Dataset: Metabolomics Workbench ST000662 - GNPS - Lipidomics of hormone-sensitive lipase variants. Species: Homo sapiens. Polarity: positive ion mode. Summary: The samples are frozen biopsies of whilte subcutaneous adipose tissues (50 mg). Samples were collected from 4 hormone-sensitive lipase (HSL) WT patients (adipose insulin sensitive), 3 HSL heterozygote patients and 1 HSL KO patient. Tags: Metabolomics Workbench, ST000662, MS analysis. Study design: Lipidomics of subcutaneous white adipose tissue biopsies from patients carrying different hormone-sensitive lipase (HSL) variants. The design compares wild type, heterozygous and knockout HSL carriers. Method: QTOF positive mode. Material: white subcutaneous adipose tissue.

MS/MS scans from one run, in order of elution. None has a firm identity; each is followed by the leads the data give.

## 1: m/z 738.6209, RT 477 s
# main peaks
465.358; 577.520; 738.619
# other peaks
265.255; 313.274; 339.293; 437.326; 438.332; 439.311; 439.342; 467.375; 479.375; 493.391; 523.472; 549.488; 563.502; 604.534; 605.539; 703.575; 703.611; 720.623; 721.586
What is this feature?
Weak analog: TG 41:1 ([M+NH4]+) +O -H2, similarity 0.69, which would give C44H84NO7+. Ranked ion formulas (unconfirmed): C44H84NO7+, score 0.21.

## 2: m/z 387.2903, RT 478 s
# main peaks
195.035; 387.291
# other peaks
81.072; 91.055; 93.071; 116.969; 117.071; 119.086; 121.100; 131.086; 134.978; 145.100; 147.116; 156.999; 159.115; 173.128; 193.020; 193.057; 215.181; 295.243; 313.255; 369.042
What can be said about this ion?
Low-mass fragments fit 131.086 C10H11+, 119.086 C9H11+, 91.055 C7H7+.

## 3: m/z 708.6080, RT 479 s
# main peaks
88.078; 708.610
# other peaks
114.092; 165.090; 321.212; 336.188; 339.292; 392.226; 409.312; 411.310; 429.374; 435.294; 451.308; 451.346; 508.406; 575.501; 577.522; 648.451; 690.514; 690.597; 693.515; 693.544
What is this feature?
Precursor loses H2O to 690.597. Low-mass fragments fit 114.092 C6H12NO+.

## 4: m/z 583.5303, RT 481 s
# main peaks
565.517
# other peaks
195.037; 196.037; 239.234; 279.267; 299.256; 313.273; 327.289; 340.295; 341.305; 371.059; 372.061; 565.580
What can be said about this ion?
Tentative composition C36H71O5+.
Peaks: 313.273 C19H37O3+; 327.289 C20H39O3+; 341.305 C21H41O3+; 565.517 C36H69O4+

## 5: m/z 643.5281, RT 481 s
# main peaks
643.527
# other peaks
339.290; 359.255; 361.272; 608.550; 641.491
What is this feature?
The ion is C39H72NaO5+. Another ion of the same compound would help confirm this.

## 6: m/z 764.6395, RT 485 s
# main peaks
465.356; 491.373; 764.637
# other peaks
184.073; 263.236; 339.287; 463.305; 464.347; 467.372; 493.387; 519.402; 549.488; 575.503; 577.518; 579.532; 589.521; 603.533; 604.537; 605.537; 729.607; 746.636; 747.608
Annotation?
Tentative composition C46H86NO7+.
Peaks: 465.356 C28H49O5+; 467.372 C28H51O5+; 491.373 C30H51O5+; 493.387 C30H53O5+; 549.488 C35H65O4+; 575.503 C37H67O4+; 577.518 C37H69O4+; 603.533 C39H71O4+; 729.607 C46H81O6+; 764.637 precursor

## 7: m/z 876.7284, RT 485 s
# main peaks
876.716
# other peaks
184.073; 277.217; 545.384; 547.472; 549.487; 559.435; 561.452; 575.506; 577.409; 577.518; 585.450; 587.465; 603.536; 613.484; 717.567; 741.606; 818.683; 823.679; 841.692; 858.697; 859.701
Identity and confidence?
Precursor loses NH3 to 859.701, H2O + NH3 to 841.692.

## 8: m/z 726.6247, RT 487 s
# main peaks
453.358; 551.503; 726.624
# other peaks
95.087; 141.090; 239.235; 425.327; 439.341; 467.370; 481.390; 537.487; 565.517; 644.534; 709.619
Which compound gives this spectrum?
Tentative composition C43H84NO7+.
Peaks: 453.358 C27H49O5+; 551.503 C35H67O4+; 726.624 precursor

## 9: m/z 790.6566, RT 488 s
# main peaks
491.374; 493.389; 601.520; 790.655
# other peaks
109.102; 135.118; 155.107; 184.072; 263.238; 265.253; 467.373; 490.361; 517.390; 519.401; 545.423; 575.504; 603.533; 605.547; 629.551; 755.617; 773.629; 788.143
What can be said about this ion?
Tentative composition C48H88NO7+.
Peaks: 491.374 C30H51O5+; 493.389 C30H53O5+; 517.390 C32H53O5+; 575.504 C37H67O4+; 601.520 C39H69O4+; 755.617 C48H83O6+; 773.629 C48H85O7+; 790.655 precursor

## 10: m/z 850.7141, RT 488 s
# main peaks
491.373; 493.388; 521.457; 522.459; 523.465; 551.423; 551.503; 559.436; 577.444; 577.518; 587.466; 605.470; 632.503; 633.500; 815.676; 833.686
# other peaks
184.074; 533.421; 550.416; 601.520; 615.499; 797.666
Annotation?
Tentative composition C51H96NO8+. This scan alone may not settle the call.
Peaks: 184.074 C9H12O4+•; 491.373 C30H51O5+; 493.388 C30H53O5+; 521.457 C33H61O4+; 533.421 C33H57O5+; 551.503 C35H67O4+; 577.444 C35H61O6+; 577.518 C37H69O4+; 601.520 C39H69O4+; 605.470 C36H63NO6+•; 632.503 C39H68O6+•; 633.500 C38H67NO6+•; 797.666 C51H89O6+; 815.676 C51H91O7+; 833.686 C51H93O8+

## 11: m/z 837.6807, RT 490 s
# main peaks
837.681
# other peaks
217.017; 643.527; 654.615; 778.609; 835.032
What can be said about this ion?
Likely formula C47H95N2O6P ([M+Na]+, ion C47H95N2NaO6P+).
Peaks: 654.615 C42H81NNaO2+; 778.609 C44H86NNaO6P+; 837.681 precursor

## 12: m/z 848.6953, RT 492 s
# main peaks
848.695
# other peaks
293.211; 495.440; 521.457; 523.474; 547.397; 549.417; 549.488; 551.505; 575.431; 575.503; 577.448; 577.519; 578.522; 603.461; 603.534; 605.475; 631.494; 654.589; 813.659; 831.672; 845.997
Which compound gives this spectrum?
Tentative composition C51H94NO8+.
Peaks: 293.211 C18H29O3+; 495.440 C31H59O4+; 521.457 C33H61O4+; 523.474 C33H63O4+; 549.417 C33H57O6+; 549.488 C35H65O4+; 551.505 C35H67O4+; 575.431 C35H59O6+; 575.503 C37H67O4+; 577.448 C35H61O6+; 577.519 C37H69O4+; 603.461 C37H63O6+; 603.534 C39H71O4+; 631.494 C39H67O6+; 813.659 C51H89O7+; 831.672 C51H91O8+; 848.695 precursor

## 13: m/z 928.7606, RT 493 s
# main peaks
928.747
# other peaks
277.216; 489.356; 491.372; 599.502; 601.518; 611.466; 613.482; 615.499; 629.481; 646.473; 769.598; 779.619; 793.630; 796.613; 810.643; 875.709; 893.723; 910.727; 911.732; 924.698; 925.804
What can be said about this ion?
Tentative composition C57H102NO8+.
Peaks: 277.216 C18H29O2+; 489.356 C30H49O5+; 491.372 C30H51O5+; 599.502 C39H67O4+; 601.518 C39H69O4+; 611.466 C39H63O5+; 613.482 C39H65O5+; 615.499 C39H67O5+; 629.481 C39H65O6+; 646.473 C38H64NO7+; 769.598 C48H81O7+; 875.709 C57H95O6+; 893.723 C57H97O7+; 910.727 C57H98O8+•

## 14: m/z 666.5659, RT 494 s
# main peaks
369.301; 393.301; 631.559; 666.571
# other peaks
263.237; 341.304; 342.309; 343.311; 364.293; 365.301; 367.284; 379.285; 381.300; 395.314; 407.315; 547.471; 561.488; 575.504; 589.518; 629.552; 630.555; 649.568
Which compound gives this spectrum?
Tentative composition C40H76NO6+.
Peaks: 263.237 C18H31O+; 341.304 C21H41O3+; 367.284 C22H39O4+; 369.301 C22H41O4+; 379.285 C23H39O4+; 381.300 C23H41O4+; 393.301 C24H41O4+; 395.314 C24H43O4+; 407.315 C25H43O4+; 547.471 C35H63O4+; 561.488 C36H65O4+; 575.504 C37H67O4+; 589.518 C38H69O4+; 649.568 C40H75NO5+•; 666.571 precursor

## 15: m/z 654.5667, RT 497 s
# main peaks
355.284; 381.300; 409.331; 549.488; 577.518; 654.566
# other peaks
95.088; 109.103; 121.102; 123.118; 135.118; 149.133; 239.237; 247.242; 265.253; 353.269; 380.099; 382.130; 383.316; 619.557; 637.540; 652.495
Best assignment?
Tentative composition C39H76NO6+.
Peaks: 239.237 C16H31O+; 247.242 C18H31+; 265.253 C18H33O+; 355.284 C21H39O4+; 381.300 C23H41O4+; 383.316 C23H43O4+; 409.331 C25H45O4+; 549.488 C35H65O4+; 577.518 C37H69O4+; 637.540 C39H73O6+; 654.566 precursor

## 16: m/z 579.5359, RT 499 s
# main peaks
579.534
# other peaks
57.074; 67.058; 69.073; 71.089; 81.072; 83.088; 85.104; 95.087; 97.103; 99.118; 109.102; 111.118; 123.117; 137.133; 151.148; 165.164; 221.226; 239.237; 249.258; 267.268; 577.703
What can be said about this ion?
Low-mass fragments fit 165.164 C12H21+, 151.148 C11H19+, 137.133 C10H17+, 123.117 C9H15+, 111.118 C8H15+.

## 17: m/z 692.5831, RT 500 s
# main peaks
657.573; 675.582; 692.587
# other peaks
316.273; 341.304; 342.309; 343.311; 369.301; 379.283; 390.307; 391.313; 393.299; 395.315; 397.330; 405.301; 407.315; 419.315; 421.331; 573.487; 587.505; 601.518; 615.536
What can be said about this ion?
Tentative composition C42H78NO6+.
Peaks: 341.304 C21H41O3+; 369.301 C22H41O4+; 393.299 C24H41O4+; 395.315 C24H43O4+; 397.330 C24H45O4+; 405.301 C25H41O4+; 407.315 C25H43O4+; 419.315 C26H43O4+; 421.331 C26H45O4+; 573.487 C37H65O4+; 587.505 C38H67O4+; 601.518 C39H69O4+; 615.536 C40H71O4+; 657.573 C42H75NO4+•; 675.582 C42H77NO5+•; 692.587 precursor

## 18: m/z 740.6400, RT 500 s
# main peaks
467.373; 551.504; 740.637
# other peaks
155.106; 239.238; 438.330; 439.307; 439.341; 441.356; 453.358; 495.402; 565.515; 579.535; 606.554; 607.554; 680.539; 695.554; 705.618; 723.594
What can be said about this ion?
Tentative composition C44H86NO7+.
Peaks: 439.341 C26H47O5+; 453.358 C27H49O5+; 467.373 C28H51O5+; 551.504 C35H67O4+; 579.535 C37H71O4+; 740.637 precursor

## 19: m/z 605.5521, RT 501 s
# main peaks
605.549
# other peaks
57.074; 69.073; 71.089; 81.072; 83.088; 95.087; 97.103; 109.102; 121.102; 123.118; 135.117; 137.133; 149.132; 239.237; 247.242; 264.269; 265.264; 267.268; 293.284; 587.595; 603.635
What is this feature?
Tentative composition C39H73O4+.

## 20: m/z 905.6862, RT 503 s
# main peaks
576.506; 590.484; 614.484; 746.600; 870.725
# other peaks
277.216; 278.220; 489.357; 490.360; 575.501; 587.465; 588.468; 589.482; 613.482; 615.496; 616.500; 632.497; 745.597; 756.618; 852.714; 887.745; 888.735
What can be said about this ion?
Tentative composition C55H94NaO8+. Another ion of the same compound would help confirm this.

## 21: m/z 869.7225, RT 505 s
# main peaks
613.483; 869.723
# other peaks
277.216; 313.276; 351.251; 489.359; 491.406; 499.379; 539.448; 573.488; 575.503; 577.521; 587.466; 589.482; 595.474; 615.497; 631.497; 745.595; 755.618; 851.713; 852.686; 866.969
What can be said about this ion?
Tentative composition C55H97O7+.
Peaks: 277.216 C18H29O2+; 575.503 C37H67O4+; 587.466 C37H63O5+; 589.482 C37H65O5+; 595.474 C39H63O4+; 613.483 C39H65O5+; 615.497 C39H67O5+; 755.618 C48H83O6+; 851.713 C55H95O6+; 869.723 precursor

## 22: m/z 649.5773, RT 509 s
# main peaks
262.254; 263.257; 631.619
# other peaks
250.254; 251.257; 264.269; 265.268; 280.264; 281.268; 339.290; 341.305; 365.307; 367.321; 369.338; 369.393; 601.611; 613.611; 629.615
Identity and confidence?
The ion is C41H77O5+. Another ion of the same compound would help confirm this. Much of the strong signal is not assigned to this ion.
